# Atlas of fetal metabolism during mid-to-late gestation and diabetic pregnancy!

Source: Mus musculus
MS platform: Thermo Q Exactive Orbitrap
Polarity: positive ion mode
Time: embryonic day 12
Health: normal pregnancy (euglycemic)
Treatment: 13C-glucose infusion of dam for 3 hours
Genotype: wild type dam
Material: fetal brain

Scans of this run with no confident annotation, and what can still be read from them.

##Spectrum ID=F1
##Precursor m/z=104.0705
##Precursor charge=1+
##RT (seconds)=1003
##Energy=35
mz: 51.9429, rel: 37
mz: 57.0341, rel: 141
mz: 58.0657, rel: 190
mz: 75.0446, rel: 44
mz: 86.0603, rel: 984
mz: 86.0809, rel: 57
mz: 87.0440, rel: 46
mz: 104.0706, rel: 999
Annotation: Tentatively 3-aminoisobutanoic acid, CC(CN)C(=O)O (C4H9NO2, [M+H]+). (p = 0.62).
Possible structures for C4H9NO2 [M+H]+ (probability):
  62% 3-aminoisobutanoic acid, CC(CN)C(=O)O
  38% not listed
Peaks:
  57.0341: C3H5O+ (CH5NO lost)
  58.0657: C3H8N+ (CH2O2 lost)
  75.0446: C3H7O2+ (CH3N lost)
  86.0603: C4H8NO+ (H2O lost)
  87.0440: C4H7O2+ (NH3 lost)
  104.0706: C4H10NO2+ (precursor)

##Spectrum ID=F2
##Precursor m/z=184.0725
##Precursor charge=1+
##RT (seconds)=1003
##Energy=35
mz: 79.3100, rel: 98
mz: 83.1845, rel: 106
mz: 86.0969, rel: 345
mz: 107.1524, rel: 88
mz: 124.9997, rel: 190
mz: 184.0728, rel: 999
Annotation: Ion formula C5H15NO4P+; adduct and structure open. (p = 0.95).
Peaks:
  86.0969: C5H12N+ (H3PO4 lost)
  124.9997: C2H6O4P+ (C3H9N lost)
  184.0728: C5H15NO4P+ (precursor)

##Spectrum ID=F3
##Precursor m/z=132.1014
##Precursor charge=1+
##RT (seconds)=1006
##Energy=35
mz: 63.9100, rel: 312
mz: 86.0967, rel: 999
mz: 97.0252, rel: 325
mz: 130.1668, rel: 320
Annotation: Likely formula C6H13NO2 ([M+H]+, ion C6H14NO2+). Class: Carboxylic acids and derivatives. (p = 0.77) The spectrum may be mixed.
Possible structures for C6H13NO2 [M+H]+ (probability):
  27% Isoleucine, CCC(C)C(N)C(=O)O
  6% Leucine, CC(C)CC(N)C(=O)O
  67% not listed
Peaks:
  86.0967: C5H12N+ (CH2O2 lost)

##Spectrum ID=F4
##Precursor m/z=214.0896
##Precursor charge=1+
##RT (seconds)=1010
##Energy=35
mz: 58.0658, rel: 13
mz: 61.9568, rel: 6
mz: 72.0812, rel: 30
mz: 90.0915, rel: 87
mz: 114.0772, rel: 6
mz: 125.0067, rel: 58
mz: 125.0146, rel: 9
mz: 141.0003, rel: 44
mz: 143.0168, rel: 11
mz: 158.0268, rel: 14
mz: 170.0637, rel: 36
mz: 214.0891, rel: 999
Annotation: Best ion formula, uncertain: C7H18NO4S+. The selected precursor is its M+2 isotope peak.

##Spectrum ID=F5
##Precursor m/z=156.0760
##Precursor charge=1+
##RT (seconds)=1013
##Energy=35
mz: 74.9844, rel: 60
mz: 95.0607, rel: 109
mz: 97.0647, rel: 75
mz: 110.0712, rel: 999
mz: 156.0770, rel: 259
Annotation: Likely formula C6H9N3O2 ([M+H]+, ion C6H10N3O2+). (p = 0.77).
Possible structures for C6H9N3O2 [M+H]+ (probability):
  38% histidine, NC(Cc1c[nH]cn1)C(=O)O
  4% Cc1ncc(N)n1CC(=O)O (in silico)
  3% 3-(1-Pyrazolyl)-alanine, NC(Cn1cccn1)C(=O)O
  55% not listed
Peaks:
  95.0607: C5H7N2+ (CH3NO2 lost)
  110.0712: C5H8N3+ (CH2O2 lost)
  156.0770: C6H10N3O2+ (precursor)

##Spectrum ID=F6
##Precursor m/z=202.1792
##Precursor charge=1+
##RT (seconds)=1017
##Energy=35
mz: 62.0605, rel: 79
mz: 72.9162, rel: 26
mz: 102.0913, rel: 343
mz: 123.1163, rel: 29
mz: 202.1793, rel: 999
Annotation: Likely 4-Hydroxy-1-(2-hydroxyethyl)-2,2,6,6-tetramethylpiperidine, CC1(C)CC(O)CC(C)(C)N1CCO (C11H23NO2, [M+H]+). Class: Piperidines. (p = 0.78).
Possible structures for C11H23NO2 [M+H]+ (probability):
  78% 4-Hydroxy-1-(2-hydroxyethyl)-2,2,6,6-tetramethylpiperidine, CC1(C)CC(O)CC(C)(C)N1CCO
  4% 1-(2-hydroxyethyl)-2,2,5,6-tetramethylpiperidin-4-ol, CC1C(O)CC(C)(C)N(CCO)C1C
  4% 1-(2-hydroxyethyl)-2,2,5,5-tetramethylpiperidin-4-ol, CC1(C)CN(CCO)C(C)(C)CC1O
  14% not listed
Peaks:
  62.0605: C2H8NO+
  102.0913: C5H12NO+
  123.1163: C9H15+ (C2H9NO2 lost)
  202.1793: C11H24NO2+ (precursor)

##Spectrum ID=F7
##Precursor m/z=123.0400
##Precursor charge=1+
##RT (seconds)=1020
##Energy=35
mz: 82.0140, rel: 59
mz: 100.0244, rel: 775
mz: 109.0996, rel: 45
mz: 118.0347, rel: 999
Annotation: Likely magnesium adduct ion: MgC4H7N2O+. A better scan would help confirm this. (p = 0.88)

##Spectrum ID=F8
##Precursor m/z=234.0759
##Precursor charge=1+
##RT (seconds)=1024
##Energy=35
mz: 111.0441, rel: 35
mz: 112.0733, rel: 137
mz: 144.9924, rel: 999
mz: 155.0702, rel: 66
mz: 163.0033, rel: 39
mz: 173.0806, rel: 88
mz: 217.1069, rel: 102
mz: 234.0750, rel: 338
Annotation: Tentatively C[N+](C)(CCO)CCCS(=O)(=O)[O-] (C7H17NO4S, [M+Na]+). Class: Organic sulfonic acids and derivatives. (p = 0.59).
Possible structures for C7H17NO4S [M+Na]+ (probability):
  59% C[N+](C)(CCO)CCCS(=O)(=O)[O-]
  41% not listed
Peaks:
  112.0733: C4H11NNaO+
  144.9924: C3H6NaO3S+ (C4H11NO lost)
  234.0750: C7H17NNaO4S+ (precursor)

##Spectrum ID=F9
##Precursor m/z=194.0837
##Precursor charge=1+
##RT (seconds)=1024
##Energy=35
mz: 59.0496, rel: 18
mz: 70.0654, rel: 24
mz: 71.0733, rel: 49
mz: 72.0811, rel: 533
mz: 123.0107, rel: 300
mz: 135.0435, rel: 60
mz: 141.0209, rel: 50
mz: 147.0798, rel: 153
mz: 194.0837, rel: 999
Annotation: Best ion formula, uncertain: C7H16NO3S+. (p = 0.77).
Peaks:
  70.0654: C4H8N+
  72.0811: C4H10N+
  123.0107: C3H7O3S+ (C4H9N lost)
  194.0837: C7H16NO3S+ (precursor)

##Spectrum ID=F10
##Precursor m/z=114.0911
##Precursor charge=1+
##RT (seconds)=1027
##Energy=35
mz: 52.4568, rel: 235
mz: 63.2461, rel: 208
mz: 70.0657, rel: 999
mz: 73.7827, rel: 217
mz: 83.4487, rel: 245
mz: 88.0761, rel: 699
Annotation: Likely formula C6H11NO ([M+H]+, ion C6H12NO+). (p = 0.86).
Possible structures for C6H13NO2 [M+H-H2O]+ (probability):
  16% 4-(2-Hydroxyethyl)morpholine, OCCN1CCOCC1
  84% not listed
Peaks:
  70.0657: C4H8N+ (C2H4O lost)
  88.0761: C4H10NO+ (C2H2 lost)

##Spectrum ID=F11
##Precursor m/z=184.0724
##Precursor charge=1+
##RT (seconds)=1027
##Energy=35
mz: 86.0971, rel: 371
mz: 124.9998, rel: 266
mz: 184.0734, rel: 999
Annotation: Ion formula C5H15NO4P+; adduct and structure open. (p = 0.95).
Peaks:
  86.0971: C5H12N+ (H3PO4 lost)
  124.9998: C2H6O4P+ (C3H9N lost)
  184.0734: C5H15NO4P+ (precursor)

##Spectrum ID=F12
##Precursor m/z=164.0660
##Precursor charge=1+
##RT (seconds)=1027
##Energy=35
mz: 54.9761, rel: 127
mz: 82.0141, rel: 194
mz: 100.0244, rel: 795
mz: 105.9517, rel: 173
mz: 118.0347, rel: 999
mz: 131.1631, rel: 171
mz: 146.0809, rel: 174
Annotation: Likely magnesium adduct ion: MgC6H10N3O+. (p = 0.65)

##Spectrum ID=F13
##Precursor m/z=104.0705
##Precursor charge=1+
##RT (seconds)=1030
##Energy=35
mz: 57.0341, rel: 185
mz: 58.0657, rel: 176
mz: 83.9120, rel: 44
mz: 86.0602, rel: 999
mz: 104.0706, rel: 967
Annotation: Tentatively 3-aminoisobutanoic acid, CC(CN)C(=O)O (C4H9NO2, [M+H]+). (p = 0.62).
Possible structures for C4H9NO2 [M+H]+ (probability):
  62% 3-aminoisobutanoic acid, CC(CN)C(=O)O
  38% not listed
Peaks:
  57.0341: C3H5O+ (CH5NO lost)
  58.0657: C3H8N+ (CH2O2 lost)
  86.0602: C4H8NO+ (H2O lost)
  104.0706: C4H10NO2+ (precursor)

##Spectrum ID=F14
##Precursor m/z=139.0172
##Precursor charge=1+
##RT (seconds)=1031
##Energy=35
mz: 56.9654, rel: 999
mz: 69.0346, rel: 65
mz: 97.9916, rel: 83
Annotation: Likely calcium adduct ion: CaC4H7N2O+. A better scan would help confirm this. (p = 0.90)

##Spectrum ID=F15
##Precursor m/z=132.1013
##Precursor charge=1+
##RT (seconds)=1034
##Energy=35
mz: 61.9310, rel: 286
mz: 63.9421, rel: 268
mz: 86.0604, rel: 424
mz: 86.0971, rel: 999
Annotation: Likely formula C6H13NO2 ([M+H]+, ion C6H14NO2+). Class: Carboxylic acids and derivatives. (p = 0.83) The spectrum may be mixed.
Possible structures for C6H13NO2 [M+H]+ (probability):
  10% Leucine, CC(C)CC(N)C(=O)O
  90% not listed
Peaks:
  86.0604: C4H8NO+ (C2H6O lost)
  86.0971: C5H12N+ (CH2O2 lost)

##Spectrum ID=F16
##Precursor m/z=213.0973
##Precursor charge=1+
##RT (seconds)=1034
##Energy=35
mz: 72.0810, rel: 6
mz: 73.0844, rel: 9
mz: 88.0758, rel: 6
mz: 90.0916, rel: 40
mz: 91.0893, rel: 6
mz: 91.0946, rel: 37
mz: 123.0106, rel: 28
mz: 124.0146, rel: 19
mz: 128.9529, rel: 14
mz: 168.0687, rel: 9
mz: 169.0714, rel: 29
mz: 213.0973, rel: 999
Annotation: Ion formula C7H18NO4S+; adduct and structure open. The selected precursor is its M+1 isotope peak.
